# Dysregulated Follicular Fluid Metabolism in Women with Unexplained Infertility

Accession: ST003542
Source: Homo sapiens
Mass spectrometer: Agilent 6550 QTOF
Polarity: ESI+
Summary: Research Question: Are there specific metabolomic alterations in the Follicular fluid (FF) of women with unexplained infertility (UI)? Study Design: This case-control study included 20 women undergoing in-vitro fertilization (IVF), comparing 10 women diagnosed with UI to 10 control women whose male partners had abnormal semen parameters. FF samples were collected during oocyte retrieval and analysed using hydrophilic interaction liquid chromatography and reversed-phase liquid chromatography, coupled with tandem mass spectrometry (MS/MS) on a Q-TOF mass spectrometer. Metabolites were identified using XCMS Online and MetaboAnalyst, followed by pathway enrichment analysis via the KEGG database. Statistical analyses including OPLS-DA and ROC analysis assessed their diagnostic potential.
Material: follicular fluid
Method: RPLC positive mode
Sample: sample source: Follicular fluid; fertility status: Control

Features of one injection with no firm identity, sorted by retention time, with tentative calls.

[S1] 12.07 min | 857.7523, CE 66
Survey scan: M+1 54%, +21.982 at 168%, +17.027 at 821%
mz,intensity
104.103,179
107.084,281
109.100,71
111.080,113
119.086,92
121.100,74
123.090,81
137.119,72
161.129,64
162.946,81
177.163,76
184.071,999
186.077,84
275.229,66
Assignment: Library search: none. No formula scored well. Small ions: 121.100 C9H13+, 111.080 C7H11O+, 109.100 C8H13+, 107.084 C8H11+.

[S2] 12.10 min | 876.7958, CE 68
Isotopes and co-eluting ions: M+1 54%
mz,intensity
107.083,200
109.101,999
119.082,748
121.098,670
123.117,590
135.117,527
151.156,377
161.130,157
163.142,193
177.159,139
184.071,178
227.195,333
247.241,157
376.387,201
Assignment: Ion formula C55H106NO6+; adduct and structure open. A better scan would help confirm this. Much of the strong signal is not assigned to this ion.

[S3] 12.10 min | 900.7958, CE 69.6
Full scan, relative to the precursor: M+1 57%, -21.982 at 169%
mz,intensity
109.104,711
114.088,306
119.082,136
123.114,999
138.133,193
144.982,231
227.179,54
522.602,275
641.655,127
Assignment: Best ion formula, uncertain: C57H106NO6+. Much of the strong signal is not assigned to this ion.

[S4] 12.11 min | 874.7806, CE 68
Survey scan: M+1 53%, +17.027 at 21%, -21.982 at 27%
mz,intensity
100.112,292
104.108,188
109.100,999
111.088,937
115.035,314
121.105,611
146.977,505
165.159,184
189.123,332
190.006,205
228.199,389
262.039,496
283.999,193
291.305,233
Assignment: Best ion formula, uncertain: C55H104NO6+. Much of the strong signal is not assigned to this ion.

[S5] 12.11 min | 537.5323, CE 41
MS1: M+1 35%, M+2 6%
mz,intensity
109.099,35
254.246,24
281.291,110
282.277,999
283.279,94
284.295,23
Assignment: Tentatively N-[2-(hexadecanoylamino)ethyl]hexadecanamide, CCCCCCCCCCCCCCCC(=O)NCCNC(=O)CCCCCCCCCCCCCCC or a related isomer (C34H68N2O2, [M+H]+). Likely class: Fatty Acyls.
Candidates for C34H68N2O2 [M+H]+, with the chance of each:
N-[2-(hexadecanoylamino)ethyl]hexadecanamide, CCCCCCCCCCCCCCCC(=O)NCCNC(=O)CCCCCCCCCCCCCCC (0.66)
none of these (0.34)
Assigned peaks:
m/z 282.277 C18H36NO+

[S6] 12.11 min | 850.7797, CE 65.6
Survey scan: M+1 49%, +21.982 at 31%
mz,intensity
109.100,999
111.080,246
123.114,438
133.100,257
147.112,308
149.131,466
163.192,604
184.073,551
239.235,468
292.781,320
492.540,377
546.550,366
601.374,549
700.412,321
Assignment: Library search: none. No formula scored well. Small ions: 149.131 C11H17+, 133.100 C10H13+, 109.100 C8H13+.

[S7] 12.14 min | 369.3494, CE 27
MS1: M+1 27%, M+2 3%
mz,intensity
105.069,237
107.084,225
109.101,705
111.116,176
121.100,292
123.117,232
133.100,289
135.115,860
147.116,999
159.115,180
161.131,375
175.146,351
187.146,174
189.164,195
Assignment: Tentatively 5beta-cholestane-3alpha,7alpha-diol, CC(C)CCCC(C)C1CCC2C3C(O)CC4CC(O)CCC4(C)C3CCC12C or a related isomer (C27H48O2, [M+H-2H2O]+). Likely class: Steroids and steroid derivatives.
Candidates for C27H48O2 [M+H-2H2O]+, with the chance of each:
5-beta-cholestan-3-beta,6-beta-diol, CC(C)CCCC(C)C1CCC2C3CC(O)C4CC(O)CCC4(C)C3CCC12C (0.13)
CC(C)CCCC(C)C1CCC2C3CCC4CC(O)CC(O)C4(C)C3CCC12C (0.06)
5beta-cholestane-3alpha,7alpha-diol, CC(C)CCCC(C)C1CCC2C3C(O)CC4CC(O)CCC4(C)C3CCC12C (0.05)
5alpha-Hydroxycholesterol, CC(C)CCCC(C)C1CCC2C3CCC4(O)CC(O)CCC4(C)C3CCC12C (0.05)
none of these (0.71)
Assigned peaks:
m/z 105.069 C8H9+
m/z 107.084 C8H11+
m/z 109.101 C8H13+
m/z 111.116 C8H15+
m/z 121.100 C9H13+
m/z 133.100 C10H13+
m/z 147.116 C11H15+
m/z 159.115 C12H15+
m/z 161.131 C12H17+
m/z 175.146 C13H19+ (loss of C14H26)
m/z 187.146 C14H19+ (loss of C13H26)

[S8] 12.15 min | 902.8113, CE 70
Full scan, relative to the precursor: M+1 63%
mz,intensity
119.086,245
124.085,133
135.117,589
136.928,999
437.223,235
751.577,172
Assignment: Ion formula C57H108NO6+; adduct and structure open. A better scan would help confirm this. Much of the strong signal is not assigned to this ion.

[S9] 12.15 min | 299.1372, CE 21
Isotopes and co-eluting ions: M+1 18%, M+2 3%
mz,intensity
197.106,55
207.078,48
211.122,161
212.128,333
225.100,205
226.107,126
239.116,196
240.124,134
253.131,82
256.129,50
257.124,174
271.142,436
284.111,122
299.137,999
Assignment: C17H19N2O3+; most likely C17H18N2O3 as [M+H]+. No structure assigned. A better scan would help confirm this.
Assigned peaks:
m/z 197.106 C13H13N2+ (loss of C4H6O3)
m/z 207.078 C15H11O+ (loss of C2H8N2O2)
m/z 211.122 C14H15N2+ (loss of C3H4O3)
m/z 225.100 C14H13N2O+ (loss of C3H6O2)
m/z 239.116 C15H15N2O+ (loss of C2H4O2)
m/z 240.124 C15H16N2O+•
m/z 253.131 C16H17N2O+ (loss of CH2O2)
m/z 271.142 C16H19N2O2+ (loss of CO)
m/z 299.137 precursor

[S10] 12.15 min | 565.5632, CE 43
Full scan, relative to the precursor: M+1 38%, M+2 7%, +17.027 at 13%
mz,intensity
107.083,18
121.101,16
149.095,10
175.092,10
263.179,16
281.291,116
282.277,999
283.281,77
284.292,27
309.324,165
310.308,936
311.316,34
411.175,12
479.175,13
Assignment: Likely N-[2-(hexadecanoylamino)ethyl]octadecanamide, CCCCCCCCCCCCCCCCCC(=O)NCCNC(=O)CCCCCCCCCCCCCCC or a close isomer (C36H72N2O2, [M+H]+).
Candidates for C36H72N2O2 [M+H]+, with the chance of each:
N-[2-(hexadecanoylamino)ethyl]octadecanamide, CCCCCCCCCCCCCCCCCC(=O)NCCNC(=O)CCCCCCCCCCCCCCC (0.72)
none of these (0.28)
Assigned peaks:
m/z 282.277 C18H36NO+
m/z 309.324 C20H41N2+
m/z 310.308 C20H40NO+

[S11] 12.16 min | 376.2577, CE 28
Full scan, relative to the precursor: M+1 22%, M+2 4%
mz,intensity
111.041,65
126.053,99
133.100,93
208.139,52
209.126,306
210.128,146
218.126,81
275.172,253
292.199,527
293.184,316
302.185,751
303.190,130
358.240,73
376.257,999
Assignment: Best ion formula, uncertain: C21H34N3O3+. A better scan would help confirm this.
Candidates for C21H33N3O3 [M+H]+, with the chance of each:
CC(C)(C)C(=O)Nc1cc(NC(=O)C(C)(C)C)cc(NC(=O)C(C)(C)C)c1 (0.24)
none of these (0.76)
Assigned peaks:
m/z 133.100 C10H13+
m/z 218.126 C12H16N3O+ (loss of C9H18O2)
m/z 275.172 C16H23N2O2+ (loss of C5H11NO)
m/z 292.199 C16H26N3O2+ (loss of C5H8O)
m/z 293.184 C16H25N2O3+ (loss of C5H9N)
m/z 302.185 C19H26O3+•
m/z 376.257 precursor

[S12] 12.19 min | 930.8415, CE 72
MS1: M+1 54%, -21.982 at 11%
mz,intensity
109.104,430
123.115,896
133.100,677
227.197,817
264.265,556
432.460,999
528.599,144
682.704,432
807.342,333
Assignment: Ion formula C59H112NO6+; adduct and structure open. A better scan would help confirm this. Much of the strong signal is not assigned to this ion.

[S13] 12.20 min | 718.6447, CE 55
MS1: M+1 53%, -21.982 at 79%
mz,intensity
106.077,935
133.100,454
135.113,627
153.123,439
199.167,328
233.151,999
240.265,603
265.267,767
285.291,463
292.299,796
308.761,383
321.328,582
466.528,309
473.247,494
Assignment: Best ion formula, uncertain: C49H84NO2+. A better scan would help confirm this.

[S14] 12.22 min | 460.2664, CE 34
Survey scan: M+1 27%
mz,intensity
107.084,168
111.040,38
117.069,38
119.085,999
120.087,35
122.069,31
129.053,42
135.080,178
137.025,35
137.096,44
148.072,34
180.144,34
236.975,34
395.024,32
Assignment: Ion formula C26H38NO6+; adduct and structure open. A better scan would help confirm this.
Assigned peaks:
m/z 107.084 C8H11+
m/z 119.085 C9H11+
m/z 129.053 C6H9O3+
m/z 135.080 C9H11O+
m/z 137.096 C9H13O+

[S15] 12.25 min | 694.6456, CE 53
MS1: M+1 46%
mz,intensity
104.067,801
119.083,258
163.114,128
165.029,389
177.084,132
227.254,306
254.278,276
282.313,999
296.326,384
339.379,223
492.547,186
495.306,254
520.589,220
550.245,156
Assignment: Best ion formula, uncertain: C47H84NO2+. A better scan would help confirm this. Much of the strong signal is not assigned to this ion.

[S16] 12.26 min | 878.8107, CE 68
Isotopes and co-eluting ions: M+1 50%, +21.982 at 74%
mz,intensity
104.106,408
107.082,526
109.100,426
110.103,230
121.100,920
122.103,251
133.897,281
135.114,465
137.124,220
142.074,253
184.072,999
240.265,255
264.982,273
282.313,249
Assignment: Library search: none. No formula scored well. Small ions: 121.100 C9H13+, 109.100 C8H13+, 104.106 C5H14NO+.

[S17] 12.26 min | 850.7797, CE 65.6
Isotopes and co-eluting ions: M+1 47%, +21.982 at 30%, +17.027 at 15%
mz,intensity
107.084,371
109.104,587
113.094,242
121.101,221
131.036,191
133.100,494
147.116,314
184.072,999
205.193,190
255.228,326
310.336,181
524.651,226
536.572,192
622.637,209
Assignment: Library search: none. No formula scored well. Small ions: 147.116 C11H15+, 133.100 C10H13+.

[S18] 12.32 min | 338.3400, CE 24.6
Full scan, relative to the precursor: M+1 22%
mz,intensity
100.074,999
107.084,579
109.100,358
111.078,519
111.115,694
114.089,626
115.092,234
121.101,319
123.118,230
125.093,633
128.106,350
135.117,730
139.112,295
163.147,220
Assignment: Ion formula C22H44NO+; adduct and structure open. A better scan would help confirm this. Much of the strong signal is not assigned to this ion.

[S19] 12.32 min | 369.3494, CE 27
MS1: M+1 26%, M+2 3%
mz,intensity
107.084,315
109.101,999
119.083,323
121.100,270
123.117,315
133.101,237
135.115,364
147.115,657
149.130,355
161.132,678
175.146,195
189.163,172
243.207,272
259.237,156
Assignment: Ion formula C27H45+; adduct and structure open. A better scan would help confirm this.
Assigned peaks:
m/z 107.084 C8H11+
m/z 109.101 C8H13+
m/z 121.100 C9H13+
m/z 123.117 C9H15+
m/z 133.101 C10H13+
m/z 147.115 C11H15+

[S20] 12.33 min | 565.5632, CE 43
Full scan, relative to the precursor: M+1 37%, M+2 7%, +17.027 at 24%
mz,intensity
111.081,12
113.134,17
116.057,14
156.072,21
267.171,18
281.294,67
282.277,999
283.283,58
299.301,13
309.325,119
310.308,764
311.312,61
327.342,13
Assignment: Likely N-[2-(hexadecanoylamino)ethyl]octadecanamide, CCCCCCCCCCCCCCCCCC(=O)NCCNC(=O)CCCCCCCCCCCCCCC or a close isomer (C36H72N2O2, [M+H]+). Likely class: Fatty Acyls.
Candidates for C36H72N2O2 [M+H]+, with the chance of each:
N-[2-(hexadecanoylamino)ethyl]octadecanamide, CCCCCCCCCCCCCCCCCC(=O)NCCNC(=O)CCCCCCCCCCCCCCC (0.73)
none of these (0.27)
Assigned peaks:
m/z 282.277 C18H36NO+
m/z 309.325 C20H41N2+
m/z 310.308 C20H40NO+

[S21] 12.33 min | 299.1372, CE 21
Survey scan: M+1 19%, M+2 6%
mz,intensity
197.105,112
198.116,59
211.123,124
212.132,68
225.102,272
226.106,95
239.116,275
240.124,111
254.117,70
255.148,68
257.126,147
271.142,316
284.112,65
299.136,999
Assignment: Ion formula C17H19N2O3+; adduct and structure open. A better scan would help confirm this.

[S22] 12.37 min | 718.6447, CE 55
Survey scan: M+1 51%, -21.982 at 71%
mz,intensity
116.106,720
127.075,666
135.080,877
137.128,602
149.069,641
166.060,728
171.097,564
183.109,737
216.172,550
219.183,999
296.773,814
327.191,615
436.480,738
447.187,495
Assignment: Best ion formula, uncertain: C49H84NO2+. A better scan would help confirm this. Much of the strong signal is not assigned to this ion.

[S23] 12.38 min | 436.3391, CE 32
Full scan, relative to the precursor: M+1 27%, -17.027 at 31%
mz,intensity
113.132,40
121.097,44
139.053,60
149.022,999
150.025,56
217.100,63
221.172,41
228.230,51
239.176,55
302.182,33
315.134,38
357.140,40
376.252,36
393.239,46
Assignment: Best ion formula, uncertain: C26H46NO4+. Likely class: Benzene and substituted derivatives.
Assigned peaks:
m/z 139.053 C11H7+
m/z 149.022 C8H5O3+
m/z 221.172 C11H25O4+
m/z 228.230 C14H30NO+

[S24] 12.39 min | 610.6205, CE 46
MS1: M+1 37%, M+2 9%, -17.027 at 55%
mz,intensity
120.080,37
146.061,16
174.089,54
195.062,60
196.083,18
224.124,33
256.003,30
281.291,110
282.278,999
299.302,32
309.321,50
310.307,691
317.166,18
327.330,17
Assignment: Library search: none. Candidate ion formulas, none certain: C38H80N3O2+ (42% of fragment height).

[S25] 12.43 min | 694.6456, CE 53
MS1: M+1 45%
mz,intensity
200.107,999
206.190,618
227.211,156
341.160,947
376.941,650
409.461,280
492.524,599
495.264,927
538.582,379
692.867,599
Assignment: Best ion formula, uncertain: C47H84NO2+. A better scan would help confirm this. Much of the strong signal is not assigned to this ion.

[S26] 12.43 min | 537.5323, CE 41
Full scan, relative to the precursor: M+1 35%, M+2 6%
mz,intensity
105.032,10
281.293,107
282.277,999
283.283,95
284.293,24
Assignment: Tentatively N-[2-(hexadecanoylamino)ethyl]hexadecanamide, CCCCCCCCCCCCCCCC(=O)NCCNC(=O)CCCCCCCCCCCCCCC or a related isomer (C34H68N2O2, [M+H]+). Likely class: Fatty Acyls.
Candidates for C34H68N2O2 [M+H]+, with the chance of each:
N-[2-(hexadecanoylamino)ethyl]hexadecanamide, CCCCCCCCCCCCCCCC(=O)NCCNC(=O)CCCCCCCCCCCCCCC (0.67)
2-hexyl-N-[2-(2-hexyldecanoylamino)ethyl]decanamide, CCCCCCCCC(CCCCCC)C(=O)NCCNC(=O)C(CCCCCC)CCCCCCCC (0.03)
none of these (0.30)
Assigned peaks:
m/z 281.293 C18H37N2+
m/z 282.277 C18H36NO+

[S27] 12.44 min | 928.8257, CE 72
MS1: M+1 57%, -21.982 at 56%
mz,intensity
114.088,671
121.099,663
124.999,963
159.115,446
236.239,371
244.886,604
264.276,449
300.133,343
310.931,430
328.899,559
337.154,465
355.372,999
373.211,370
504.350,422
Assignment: Ion formula C59H110NO6+; adduct and structure open. A better scan would help confirm this. Much of the strong signal is not assigned to this ion.

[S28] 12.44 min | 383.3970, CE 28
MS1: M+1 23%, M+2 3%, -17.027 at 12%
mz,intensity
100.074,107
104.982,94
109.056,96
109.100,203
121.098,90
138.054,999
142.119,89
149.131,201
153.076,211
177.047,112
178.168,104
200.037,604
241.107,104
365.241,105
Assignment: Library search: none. No formula scored well. Small ions: 153.076 C6H9N4O+, 149.131 C11H17+, 138.054 C7H8NO2+.

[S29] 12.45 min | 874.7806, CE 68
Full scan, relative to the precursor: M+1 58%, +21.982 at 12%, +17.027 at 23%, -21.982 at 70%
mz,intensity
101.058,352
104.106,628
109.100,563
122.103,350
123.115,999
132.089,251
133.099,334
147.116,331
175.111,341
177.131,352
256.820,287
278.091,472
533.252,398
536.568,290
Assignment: Ion formula C55H104NO6+; adduct and structure open.
